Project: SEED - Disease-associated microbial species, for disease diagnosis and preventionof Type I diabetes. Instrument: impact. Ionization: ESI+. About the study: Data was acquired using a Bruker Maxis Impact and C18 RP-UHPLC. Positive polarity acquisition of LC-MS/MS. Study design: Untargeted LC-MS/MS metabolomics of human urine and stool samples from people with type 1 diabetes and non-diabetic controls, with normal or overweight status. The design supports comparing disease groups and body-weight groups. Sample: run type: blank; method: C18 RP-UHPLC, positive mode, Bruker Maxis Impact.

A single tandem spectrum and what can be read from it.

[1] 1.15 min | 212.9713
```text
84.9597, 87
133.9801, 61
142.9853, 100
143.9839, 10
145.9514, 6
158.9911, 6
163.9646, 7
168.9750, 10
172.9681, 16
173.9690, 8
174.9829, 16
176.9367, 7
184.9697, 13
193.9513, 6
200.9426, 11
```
Reads as inorganic or metal-containing ion. Confidence 0.80.
